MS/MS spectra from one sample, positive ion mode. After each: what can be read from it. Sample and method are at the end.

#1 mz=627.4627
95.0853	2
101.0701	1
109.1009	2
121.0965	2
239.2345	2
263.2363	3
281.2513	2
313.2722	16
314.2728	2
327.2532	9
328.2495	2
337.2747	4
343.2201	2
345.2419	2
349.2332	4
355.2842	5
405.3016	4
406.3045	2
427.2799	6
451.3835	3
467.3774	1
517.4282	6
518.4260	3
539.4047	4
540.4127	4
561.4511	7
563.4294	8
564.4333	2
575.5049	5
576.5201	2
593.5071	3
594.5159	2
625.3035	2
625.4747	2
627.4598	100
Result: Low-mass fragments fit 109.1009 C8H13+, 101.0701 C4H9N2O+, 95.0853 C7H11+. No confident formula. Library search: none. It comes off at 11.4 min.

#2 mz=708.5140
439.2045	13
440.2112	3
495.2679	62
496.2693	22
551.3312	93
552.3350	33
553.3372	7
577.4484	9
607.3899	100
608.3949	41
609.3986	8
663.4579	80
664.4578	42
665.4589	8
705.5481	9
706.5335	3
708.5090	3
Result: Tentative formulas, best first: C37H75NO9P+ 0.14. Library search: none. It comes off at 11.7 min.

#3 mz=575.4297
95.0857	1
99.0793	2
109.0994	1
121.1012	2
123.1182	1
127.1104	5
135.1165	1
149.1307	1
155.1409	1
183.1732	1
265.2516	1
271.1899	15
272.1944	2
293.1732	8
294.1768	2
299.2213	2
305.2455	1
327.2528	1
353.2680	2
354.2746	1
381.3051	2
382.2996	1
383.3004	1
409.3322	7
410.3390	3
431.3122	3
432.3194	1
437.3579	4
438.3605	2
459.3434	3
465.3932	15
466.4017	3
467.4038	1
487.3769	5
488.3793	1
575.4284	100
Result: Low-mass fragments fit 149.1307 C11H17+, 135.1165 C10H15+, 121.1012 C9H13+, 95.0857 C7H11+. No confident formula. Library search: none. It comes off at 11.3 min.

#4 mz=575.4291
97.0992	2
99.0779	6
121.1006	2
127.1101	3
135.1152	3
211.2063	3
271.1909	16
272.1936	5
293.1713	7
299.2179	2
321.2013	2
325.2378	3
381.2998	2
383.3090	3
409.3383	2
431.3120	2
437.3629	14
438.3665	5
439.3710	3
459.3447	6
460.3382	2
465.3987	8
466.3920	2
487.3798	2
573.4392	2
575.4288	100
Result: Low-mass fragments fit 135.1152 C10H15+, 121.1006 C9H13+. No confident formula. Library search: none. It comes off at 11.3 min.

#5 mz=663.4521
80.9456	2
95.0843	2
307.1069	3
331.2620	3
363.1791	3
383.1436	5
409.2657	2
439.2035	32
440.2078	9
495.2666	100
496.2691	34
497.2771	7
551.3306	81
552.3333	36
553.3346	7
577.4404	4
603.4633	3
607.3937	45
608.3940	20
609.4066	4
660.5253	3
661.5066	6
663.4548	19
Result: Ion formula C42H64O4P+; adduct and structure open. It comes off at 11.7 min.

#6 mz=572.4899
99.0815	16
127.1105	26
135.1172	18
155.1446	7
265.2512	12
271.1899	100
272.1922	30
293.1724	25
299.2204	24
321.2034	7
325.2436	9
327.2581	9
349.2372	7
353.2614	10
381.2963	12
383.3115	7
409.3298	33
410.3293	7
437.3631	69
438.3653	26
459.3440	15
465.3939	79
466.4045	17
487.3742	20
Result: Ion formula C33H66NO6+; adduct and structure open. Much of the strong signal is not assigned to this ion. It comes off at 11.3 min.

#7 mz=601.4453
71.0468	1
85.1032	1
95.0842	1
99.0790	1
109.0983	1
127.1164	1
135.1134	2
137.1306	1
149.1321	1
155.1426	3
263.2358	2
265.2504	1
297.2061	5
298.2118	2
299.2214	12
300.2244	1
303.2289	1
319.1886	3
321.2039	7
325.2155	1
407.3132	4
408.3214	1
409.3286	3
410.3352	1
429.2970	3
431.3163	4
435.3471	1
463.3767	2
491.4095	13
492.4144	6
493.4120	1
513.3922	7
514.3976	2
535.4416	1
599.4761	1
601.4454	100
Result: Low-mass fragments fit 155.1426 C10H19O+, 149.1321 C11H17+, 137.1306 C10H17+, 95.0842 C7H11+. No confident formula. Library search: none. It comes off at 11.4 min.

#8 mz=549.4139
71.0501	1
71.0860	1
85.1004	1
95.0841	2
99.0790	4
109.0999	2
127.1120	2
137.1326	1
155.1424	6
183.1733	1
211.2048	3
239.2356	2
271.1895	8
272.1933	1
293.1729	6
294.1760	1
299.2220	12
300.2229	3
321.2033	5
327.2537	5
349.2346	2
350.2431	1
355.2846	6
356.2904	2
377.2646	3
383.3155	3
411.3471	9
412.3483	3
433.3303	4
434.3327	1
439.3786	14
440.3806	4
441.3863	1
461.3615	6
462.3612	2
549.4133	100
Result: Low-mass fragments fit 155.1424 C10H19O+, 109.0999 C8H13+, 95.0841 C7H11+, 85.1004 C6H13+, 71.0860 C5H11+. No confident formula. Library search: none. It comes off at 11.2 min.

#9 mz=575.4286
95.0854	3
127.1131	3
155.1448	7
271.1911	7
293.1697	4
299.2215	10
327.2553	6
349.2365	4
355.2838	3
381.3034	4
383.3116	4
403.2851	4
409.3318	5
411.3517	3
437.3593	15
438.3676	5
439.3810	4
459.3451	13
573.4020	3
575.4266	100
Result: Ion formula C33H60NaO6+; adduct and structure open. A better scan would help confirm this. It comes off at 11.2 min.

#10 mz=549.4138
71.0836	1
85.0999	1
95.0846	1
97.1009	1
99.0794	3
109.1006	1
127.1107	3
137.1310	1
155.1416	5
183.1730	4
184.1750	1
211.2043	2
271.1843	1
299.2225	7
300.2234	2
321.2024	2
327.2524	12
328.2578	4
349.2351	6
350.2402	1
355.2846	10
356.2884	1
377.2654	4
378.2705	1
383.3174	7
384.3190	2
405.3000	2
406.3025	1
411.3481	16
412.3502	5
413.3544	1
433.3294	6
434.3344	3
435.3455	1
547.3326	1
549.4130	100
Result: Low-mass fragments fit 137.1310 C10H17+, 109.1006 C8H13+, 95.0846 C7H11+, 85.0999 C6H13+. No confident formula. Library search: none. It comes off at 11.2 min.

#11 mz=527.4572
118.0636	2
130.0636	9	C9H8N+
131.0624	2
132.0426	4
132.0785	7
134.0595	2
142.0618	2
148.0755	4	C9H10NO+
159.0905	68	C10H11N2+
160.0752	100	C10H10NO+
161.0786	11
162.0846	1
177.1012	54	C10H13N2O+
178.1048	7
271.1830	3
368.3895	1
509.4459	19
510.4499	7
525.4509	1
527.4581	13
Result: Likely N-lignoceroyl-5-hydroxytryptamide, CCCCCCCCCCCCCCCCCCCCCCCC(=O)NCCc1c[nH]c2ccc(O)cc12 or a close isomer (C34H58N2O2, [M+H]+). Class: Indoles and derivatives. (p = 0.79). It comes off at 11.1 min.
Chance of each structure for C34H58N2O2 [M+H]+: N-lignoceroyl-5-hydroxytryptamide, CCCCCCCCCCCCCCCCCCCCCCCC(=O)NCCc1c[nH]c2ccc(O)cc12, p=0.79; other, p=0.21

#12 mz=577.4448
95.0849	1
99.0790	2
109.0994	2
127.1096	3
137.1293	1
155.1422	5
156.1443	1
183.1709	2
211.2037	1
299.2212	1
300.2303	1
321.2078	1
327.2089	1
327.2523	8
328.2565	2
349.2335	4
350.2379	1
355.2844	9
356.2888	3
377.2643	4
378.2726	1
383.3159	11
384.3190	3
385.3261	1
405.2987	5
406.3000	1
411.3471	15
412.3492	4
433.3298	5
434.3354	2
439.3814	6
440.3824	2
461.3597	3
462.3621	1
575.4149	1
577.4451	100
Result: Low-mass fragments fit 155.1422 C10H19O+, 95.0849 C7H11+. No confident formula. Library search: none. It comes off at 11.7 min.

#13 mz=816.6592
262.2528	28
263.2532	11
280.2636	52
281.2642	8
298.2733	31	C18H36NO2+
316.2802	8	C18H38NO3+
356.3524	9
600.5654	6
618.5851	18
619.5938	8	C41H79O3+ (C5H11NO7 lost)
636.5974	100
637.5972	51
638.6066	13	C40H80NO4+ (C6H10O6 lost)
654.6033	56
655.6072	25
Result: Tentatively the lipid HexCer 40:1;O4 (C46H89NO10, [M+H]+). (p = 0.66). It comes off at 11.4 min.

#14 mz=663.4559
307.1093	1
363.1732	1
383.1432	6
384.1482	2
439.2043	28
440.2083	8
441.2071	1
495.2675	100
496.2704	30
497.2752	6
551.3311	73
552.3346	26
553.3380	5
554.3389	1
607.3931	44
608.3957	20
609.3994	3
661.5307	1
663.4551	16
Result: Ion formula C42H64O4P+; adduct and structure open. It comes off at 11.8 min.

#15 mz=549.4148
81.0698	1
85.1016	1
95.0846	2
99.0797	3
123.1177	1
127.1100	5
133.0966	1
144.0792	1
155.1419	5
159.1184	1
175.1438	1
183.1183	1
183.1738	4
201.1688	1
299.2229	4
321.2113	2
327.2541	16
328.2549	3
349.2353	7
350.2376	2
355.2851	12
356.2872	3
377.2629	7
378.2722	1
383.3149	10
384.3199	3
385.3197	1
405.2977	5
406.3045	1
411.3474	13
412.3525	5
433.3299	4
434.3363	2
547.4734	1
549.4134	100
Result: Low-mass fragments fit 144.0792 C10H10N+, 95.0846 C7H11+, 81.0698 C6H9+. No confident formula. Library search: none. It comes off at 11.2 min.

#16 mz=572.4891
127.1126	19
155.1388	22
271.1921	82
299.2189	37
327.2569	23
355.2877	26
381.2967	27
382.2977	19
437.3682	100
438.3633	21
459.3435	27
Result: Best ion formula, uncertain: C33H66NO6+. A better scan would help confirm this. It comes off at 11.2 min.

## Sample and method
Source given for the study: food metagenome
MS platform: maXis
Extract: ethanol-water (19:1)
Setting: solid material, frozen
Material: Fondant_chocolate_covered
Food category: food_source_complex
Method: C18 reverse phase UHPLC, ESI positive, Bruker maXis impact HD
Study: GFOP - Food - Beverage - Data set 1
Accession: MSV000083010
